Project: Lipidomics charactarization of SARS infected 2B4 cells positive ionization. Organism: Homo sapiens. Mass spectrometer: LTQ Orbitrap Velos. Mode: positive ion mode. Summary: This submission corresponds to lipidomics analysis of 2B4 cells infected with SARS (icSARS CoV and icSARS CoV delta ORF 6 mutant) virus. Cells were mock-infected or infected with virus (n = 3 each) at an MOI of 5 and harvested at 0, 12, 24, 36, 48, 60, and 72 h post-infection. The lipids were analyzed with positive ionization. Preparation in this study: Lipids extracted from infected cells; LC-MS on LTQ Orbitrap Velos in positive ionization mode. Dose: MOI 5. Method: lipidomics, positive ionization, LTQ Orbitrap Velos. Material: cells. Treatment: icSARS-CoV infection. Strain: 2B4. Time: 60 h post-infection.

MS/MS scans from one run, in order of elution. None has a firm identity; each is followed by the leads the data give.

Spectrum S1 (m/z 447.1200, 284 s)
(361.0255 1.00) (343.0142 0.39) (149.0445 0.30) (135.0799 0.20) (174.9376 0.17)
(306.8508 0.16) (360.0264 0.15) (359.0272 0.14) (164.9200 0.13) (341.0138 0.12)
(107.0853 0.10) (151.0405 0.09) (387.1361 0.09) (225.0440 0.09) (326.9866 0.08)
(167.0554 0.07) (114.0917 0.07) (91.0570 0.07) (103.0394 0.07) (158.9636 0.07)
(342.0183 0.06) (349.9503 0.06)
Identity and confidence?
Fragments with one fitting formula: 149.0445 C5H9O5+, 114.0917 C6H12NO+, 107.0853 C8H11+, 103.0394 C4H7O3+.

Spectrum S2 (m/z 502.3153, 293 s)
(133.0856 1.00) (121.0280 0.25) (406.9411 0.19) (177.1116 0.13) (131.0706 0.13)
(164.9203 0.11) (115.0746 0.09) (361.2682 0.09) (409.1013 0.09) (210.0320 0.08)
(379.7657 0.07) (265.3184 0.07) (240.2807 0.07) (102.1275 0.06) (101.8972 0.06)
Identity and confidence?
Ranked ion formulas (unconfirmed): C29H44NO6+ 0.61. Assuming C29H44NO6+: peaks explained: 131.0706 C6H11O3+, 121.0280 C7H5O2+, 115.0746 C6H11O2+.

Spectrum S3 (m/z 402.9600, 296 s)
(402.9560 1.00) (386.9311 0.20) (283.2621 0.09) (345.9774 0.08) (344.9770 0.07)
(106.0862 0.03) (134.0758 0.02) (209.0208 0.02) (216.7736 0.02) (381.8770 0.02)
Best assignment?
Likely inorganic or metal-containing ion. A better scan would help confirm this. Confidence 0.70.

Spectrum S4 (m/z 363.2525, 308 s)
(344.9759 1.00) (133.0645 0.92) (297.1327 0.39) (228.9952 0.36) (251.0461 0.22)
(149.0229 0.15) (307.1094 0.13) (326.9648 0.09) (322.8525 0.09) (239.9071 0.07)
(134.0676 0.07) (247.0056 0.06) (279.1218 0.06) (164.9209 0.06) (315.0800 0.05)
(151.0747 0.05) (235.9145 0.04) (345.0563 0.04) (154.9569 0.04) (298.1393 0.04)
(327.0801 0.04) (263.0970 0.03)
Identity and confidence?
Ion formula probably C22H35O4+.

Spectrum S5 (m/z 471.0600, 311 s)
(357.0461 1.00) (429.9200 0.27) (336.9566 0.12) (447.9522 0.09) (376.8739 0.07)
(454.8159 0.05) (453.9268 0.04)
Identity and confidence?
Likely inorganic or metal-containing ion. Confidence 0.65.

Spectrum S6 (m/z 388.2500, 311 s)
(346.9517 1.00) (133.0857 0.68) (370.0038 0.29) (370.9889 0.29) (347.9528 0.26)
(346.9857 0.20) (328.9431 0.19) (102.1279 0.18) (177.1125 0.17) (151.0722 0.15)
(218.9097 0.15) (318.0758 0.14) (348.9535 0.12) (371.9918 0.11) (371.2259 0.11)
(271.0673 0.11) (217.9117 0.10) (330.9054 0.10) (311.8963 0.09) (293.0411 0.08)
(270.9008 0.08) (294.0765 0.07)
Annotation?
Fragments with one fitting formula: 133.0857 C6H13O3+, 102.1279 C6H16N+. Possible markers: 133.0857 (polyethylene glycol unit).

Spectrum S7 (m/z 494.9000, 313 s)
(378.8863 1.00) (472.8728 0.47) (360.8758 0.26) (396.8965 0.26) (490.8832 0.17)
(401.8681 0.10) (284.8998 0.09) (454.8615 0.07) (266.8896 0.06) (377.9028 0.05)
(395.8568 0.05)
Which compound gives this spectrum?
Likely inorganic or metal-containing ion. Confidence 0.80.

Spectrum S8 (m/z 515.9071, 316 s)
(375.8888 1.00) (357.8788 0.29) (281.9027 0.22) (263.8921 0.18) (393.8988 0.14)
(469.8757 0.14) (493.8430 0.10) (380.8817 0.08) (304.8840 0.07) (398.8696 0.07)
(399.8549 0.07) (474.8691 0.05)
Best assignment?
Likely inorganic or metal-containing ion. Confidence 0.80.

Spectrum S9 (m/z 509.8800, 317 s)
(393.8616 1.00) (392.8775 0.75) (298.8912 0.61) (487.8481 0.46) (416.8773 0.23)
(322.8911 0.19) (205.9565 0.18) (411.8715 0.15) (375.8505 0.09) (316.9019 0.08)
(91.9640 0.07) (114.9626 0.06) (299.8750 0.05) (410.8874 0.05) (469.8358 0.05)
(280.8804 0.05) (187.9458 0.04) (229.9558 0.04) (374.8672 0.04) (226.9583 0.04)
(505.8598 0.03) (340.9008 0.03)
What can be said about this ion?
Likely inorganic or metal-containing ion. Confidence 0.80.

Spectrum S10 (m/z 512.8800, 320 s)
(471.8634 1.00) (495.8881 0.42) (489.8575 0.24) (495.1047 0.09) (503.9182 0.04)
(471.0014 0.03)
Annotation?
Likely inorganic or metal-containing ion. Confidence 0.65.

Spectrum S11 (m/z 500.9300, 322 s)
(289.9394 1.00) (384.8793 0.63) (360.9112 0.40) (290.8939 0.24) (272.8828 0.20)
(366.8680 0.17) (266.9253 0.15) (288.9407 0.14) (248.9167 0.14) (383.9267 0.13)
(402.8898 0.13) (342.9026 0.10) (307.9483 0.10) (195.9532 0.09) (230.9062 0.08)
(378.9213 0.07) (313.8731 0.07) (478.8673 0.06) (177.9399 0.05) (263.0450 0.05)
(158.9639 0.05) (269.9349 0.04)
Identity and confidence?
Likely inorganic or metal-containing ion. Confidence 0.80.

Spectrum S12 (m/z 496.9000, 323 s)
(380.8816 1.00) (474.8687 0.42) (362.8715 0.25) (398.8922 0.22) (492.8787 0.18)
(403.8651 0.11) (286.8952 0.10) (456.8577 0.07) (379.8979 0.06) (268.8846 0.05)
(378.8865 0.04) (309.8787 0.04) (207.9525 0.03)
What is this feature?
Likely inorganic or metal-containing ion. Confidence 0.80.

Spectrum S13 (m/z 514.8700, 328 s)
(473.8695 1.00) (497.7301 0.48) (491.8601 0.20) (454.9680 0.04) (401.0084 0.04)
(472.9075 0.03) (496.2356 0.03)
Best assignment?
Likely inorganic or metal-containing ion. Confidence 0.80.

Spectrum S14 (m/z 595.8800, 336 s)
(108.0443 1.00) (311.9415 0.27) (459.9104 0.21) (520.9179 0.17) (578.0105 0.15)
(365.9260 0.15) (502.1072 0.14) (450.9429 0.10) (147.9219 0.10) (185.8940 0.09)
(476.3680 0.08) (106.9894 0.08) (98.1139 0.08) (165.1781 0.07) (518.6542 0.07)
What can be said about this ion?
Likely inorganic or metal-containing ion. A better scan would help confirm this. Confidence 0.78.

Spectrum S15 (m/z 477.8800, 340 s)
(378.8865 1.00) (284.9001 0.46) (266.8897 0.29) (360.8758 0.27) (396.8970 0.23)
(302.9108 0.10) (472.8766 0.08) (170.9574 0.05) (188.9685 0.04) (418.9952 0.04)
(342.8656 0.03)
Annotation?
Likely inorganic or metal-containing ion. Confidence 0.80.
